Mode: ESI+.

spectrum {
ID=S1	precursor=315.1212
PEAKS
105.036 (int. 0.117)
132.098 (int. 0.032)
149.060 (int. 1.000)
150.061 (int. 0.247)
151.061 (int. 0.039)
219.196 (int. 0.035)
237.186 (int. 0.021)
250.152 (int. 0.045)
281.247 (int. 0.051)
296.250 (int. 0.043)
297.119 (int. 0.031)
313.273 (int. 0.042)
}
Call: Likely Diethylene glycol dibenzoate, O=C(OCCOCCOC(=O)c1ccccc1)c1ccccc1 (C18H18O5, [M+H]+). This scan alone may not settle the call. Retention time: 7.3 min.
Peak formulas, by exact mass: 149.060 = C9H9O2+ (*CCOC(=O)c1ccccc1)
Chance of each structure for C18H18O5 [M+H]+: Diethylene glycol dibenzoate, O=C(OCCOCCOC(=O)c1ccccc1)c1ccccc1 (0.87) | not listed (0.13)

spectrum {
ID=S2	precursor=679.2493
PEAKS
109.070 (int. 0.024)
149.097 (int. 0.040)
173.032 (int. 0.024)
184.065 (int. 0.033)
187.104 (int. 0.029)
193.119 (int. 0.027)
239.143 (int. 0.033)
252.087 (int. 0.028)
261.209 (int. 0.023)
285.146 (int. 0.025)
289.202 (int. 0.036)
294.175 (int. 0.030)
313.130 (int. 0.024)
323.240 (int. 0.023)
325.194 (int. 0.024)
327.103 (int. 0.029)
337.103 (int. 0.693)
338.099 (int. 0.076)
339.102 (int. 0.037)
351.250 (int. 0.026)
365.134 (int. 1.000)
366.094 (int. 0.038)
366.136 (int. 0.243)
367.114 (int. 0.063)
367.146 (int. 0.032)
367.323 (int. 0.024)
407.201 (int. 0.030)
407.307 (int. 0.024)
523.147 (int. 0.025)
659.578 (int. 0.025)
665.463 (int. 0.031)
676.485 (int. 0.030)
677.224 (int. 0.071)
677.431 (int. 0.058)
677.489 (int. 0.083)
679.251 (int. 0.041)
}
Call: Unknown. Retention time: 7.4 min.

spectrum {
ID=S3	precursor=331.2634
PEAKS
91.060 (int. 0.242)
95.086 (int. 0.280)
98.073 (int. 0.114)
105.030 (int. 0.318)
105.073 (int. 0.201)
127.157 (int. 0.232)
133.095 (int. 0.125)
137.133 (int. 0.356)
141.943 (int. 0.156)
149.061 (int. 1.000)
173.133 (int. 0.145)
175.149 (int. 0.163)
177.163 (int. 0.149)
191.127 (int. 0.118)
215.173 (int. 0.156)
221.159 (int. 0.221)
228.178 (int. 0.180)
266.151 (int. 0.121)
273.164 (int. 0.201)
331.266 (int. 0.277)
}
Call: The ion is C22H35O2+. This scan alone may not settle the call. Retention time: 7.4 min.

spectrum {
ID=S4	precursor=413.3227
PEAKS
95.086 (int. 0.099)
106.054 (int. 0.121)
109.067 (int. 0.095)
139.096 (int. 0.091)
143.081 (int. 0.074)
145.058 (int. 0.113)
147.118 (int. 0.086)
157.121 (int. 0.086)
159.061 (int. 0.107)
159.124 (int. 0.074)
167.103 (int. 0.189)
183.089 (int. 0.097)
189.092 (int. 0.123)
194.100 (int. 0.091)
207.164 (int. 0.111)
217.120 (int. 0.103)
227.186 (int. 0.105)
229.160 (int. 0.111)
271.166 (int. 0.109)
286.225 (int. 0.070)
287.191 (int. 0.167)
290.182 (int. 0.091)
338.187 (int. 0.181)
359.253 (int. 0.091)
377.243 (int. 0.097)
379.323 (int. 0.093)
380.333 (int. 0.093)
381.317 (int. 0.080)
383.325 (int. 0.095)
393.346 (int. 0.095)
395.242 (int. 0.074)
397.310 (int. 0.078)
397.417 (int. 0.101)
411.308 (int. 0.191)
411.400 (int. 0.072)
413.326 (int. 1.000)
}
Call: Tentative composition C22H46NaO5+. Another ion of the same compound would help confirm this. Retention time: 7.4 min.

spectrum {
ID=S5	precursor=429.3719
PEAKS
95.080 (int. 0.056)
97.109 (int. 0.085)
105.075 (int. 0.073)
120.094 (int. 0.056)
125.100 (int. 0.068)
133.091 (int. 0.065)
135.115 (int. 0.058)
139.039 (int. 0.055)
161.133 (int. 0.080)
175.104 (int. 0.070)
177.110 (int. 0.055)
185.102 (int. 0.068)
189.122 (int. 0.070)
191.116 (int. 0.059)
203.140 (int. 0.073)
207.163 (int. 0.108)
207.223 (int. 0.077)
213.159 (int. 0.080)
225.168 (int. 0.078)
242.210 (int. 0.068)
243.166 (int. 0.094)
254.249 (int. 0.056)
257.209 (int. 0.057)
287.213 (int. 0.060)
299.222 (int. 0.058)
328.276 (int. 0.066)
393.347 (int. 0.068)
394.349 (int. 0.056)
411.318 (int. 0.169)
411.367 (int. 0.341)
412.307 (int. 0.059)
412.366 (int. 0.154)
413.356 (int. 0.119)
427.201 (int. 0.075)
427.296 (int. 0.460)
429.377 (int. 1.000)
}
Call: Tentative composition C29H49O2+. Retention time: 7.4 min.

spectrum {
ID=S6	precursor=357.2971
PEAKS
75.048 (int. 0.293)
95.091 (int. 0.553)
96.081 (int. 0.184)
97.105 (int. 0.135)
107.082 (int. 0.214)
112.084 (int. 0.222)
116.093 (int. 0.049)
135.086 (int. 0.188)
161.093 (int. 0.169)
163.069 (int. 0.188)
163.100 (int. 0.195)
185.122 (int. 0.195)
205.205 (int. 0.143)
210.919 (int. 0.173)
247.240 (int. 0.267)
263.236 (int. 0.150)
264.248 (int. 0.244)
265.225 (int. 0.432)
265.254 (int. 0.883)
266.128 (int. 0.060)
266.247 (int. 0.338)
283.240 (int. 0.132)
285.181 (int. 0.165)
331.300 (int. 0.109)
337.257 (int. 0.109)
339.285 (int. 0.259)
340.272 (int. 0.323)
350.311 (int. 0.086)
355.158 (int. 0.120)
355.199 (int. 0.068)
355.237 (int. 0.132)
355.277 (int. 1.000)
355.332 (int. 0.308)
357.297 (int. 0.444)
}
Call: The ion is C21H41O4+. This scan alone may not settle the call. Some main peaks are unassigned, so the spectrum may be mixed. Retention time: 7.4 min.

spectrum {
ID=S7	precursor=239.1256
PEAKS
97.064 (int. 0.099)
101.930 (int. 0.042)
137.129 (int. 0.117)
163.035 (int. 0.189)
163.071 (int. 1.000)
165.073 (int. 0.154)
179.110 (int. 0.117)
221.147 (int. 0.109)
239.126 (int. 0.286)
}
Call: The ion is C13H19O4+. This scan alone may not settle the call. Some main peaks are unassigned, so the spectrum may be mixed. Retention time: 7.5 min.

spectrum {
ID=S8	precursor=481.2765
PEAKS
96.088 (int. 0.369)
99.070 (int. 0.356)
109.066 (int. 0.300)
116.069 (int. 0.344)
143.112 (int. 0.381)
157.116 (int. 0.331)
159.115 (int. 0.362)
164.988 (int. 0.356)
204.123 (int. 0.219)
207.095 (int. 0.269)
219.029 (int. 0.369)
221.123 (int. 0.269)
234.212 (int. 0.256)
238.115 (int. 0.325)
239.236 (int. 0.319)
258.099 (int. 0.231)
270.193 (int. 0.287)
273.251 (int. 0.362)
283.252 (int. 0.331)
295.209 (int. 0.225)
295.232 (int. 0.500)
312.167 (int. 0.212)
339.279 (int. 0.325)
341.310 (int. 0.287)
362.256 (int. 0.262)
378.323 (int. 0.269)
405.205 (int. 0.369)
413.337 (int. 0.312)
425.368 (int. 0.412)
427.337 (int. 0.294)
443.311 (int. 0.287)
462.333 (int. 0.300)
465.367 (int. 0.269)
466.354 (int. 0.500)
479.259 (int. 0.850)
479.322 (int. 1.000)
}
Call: Tentative composition C24H42NaO8+. Another ion of the same compound would help confirm this. Retention time: 7.5 min.

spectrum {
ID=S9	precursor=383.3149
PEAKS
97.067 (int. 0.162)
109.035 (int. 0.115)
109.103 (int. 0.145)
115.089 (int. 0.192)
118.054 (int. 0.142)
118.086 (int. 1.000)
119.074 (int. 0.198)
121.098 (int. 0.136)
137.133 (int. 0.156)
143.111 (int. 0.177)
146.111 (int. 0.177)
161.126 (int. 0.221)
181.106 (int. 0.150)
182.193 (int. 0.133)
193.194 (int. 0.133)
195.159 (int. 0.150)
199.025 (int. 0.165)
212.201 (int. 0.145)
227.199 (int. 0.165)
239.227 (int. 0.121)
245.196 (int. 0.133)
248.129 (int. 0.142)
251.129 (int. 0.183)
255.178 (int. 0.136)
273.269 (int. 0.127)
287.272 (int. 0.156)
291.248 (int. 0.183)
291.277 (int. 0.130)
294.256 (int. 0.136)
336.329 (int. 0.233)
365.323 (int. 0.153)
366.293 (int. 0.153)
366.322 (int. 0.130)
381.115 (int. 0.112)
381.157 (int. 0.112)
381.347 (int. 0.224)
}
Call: Small ions: 137.133 C10H17+, 118.086 C5H12NO2+. Retention time: 7.5 min.

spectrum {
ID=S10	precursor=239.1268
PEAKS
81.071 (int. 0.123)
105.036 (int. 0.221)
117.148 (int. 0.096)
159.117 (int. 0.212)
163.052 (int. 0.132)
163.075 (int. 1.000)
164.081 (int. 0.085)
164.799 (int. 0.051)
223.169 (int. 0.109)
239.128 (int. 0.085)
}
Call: Ion C13H19O4+, likely [M+H]+ of C13H18O4; structure open. This scan alone may not settle the call. Retention time: 7.5 min.
Peak formulas, by exact mass: 81.071 = C6H9+ | 159.117 = C12H15+ | 163.075 = C10H11O2+ | 239.128 = C13H19O4+ precursor
Chance of each structure for C13H18O4 [M+H]+: 1-(2-hydroxypropoxy)propan-2-yl benzoate, CC(O)COCC(C)OC(=O)c1ccccc1 (0.30) | 3-(3-hydroxypropoxy)propyl benzoate, O=C(OCCCOCCCO)c1ccccc1 (0.11) | 2-(2-hydroxypropoxy)propyl benzoate, CC(O)COC(C)COC(=O)c1ccccc1 (0.05) | 1-(1-hydroxypropan-2-yloxy)propan-2-yl benzoate, CC(CO)OCC(C)OC(=O)c1ccccc1 (0.05) | 2-(1-hydroxypropan-2-yloxy)propyl benzoate, CC(CO)OC(C)COC(=O)c1ccccc1 (0.03) | not listed (0.46)

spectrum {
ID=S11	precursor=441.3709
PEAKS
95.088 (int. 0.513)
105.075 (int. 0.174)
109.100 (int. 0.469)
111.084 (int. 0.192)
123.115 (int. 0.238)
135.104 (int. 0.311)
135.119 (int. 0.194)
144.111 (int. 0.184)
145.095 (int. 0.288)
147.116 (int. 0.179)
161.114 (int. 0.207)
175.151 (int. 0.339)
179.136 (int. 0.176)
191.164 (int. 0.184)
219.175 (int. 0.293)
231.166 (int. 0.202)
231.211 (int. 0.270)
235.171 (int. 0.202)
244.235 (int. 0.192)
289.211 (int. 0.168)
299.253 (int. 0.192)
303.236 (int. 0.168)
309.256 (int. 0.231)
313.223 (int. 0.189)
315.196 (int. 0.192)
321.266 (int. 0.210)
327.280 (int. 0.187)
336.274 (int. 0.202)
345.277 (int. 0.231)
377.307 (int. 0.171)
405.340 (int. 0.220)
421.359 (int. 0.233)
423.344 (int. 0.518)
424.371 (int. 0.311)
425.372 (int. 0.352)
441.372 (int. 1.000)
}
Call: Tentative composition C30H49O2+. Some main peaks are unassigned, so the spectrum may be mixed. Retention time: 7.5 min.

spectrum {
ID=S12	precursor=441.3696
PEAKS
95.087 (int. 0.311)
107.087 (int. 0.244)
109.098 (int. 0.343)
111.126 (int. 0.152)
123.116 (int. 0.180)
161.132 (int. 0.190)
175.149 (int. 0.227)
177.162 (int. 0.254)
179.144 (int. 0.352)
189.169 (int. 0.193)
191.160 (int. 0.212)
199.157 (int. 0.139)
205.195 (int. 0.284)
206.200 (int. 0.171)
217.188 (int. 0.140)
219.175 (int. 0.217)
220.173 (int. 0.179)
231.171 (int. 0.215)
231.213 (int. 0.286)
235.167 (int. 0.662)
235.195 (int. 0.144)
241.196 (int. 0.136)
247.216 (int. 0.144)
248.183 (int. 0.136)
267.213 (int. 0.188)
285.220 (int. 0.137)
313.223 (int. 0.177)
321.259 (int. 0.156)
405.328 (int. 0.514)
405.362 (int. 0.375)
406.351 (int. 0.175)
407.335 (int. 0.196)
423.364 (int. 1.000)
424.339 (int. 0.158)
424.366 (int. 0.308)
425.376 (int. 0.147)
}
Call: Precursor loses H2O to 423.364. Small ions: 95.087 C7H11+. Retention time: 7.6 min.

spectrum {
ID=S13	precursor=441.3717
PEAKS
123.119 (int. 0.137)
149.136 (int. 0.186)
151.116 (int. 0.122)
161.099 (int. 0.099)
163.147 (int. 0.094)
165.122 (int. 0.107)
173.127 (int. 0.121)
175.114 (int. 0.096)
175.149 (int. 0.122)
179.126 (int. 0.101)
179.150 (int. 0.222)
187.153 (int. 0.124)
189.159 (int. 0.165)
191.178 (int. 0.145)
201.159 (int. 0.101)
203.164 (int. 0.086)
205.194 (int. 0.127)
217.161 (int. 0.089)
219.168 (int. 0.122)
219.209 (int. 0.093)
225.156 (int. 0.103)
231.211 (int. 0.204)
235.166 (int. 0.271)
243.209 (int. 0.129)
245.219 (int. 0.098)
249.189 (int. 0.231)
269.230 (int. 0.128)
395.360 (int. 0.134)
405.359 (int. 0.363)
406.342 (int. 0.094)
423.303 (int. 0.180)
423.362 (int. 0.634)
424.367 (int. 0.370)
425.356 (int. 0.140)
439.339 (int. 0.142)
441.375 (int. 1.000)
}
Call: The ion is C30H49O2+. Retention time: 7.6 min.

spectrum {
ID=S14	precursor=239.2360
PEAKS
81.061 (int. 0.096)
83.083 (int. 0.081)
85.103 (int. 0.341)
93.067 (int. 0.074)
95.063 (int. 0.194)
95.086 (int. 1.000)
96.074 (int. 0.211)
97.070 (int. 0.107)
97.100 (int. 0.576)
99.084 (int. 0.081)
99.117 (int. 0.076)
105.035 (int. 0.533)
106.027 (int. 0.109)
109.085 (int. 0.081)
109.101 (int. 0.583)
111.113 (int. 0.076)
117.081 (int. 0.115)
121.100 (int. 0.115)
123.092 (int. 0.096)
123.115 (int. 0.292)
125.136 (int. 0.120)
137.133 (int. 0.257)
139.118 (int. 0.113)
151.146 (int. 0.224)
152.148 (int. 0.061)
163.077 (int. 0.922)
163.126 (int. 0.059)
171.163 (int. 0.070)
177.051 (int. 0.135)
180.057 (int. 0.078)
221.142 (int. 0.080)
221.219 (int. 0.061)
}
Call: The ion is C16H31O+. This scan alone may not settle the call. Retention time: 7.6 min.

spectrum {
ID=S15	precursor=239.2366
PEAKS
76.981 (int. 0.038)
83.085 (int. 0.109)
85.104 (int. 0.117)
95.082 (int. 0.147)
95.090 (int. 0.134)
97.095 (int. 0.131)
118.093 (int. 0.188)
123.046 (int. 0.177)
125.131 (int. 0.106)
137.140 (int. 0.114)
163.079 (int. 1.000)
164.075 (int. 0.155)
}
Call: Tentative composition C16H31O+. This scan alone may not settle the call. Some main peaks are unassigned, so the spectrum may be mixed. Retention time: 7.7 min.

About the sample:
Species: Homo sapiens
Mass spectrometer: maXis
Preparation in this study: Swabs extracted with 80% methanol containing sulfamethazine, sonicated, incubated, lyophilised; reverse-phase C18 LC-MS/MS on a maXis II QTOF, positive electrospray.
Method: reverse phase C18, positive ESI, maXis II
Treatment: decomposition of donor body outdoors
Material: skin swab
Clinical group: deceased
Extract: 80% methanol
Project: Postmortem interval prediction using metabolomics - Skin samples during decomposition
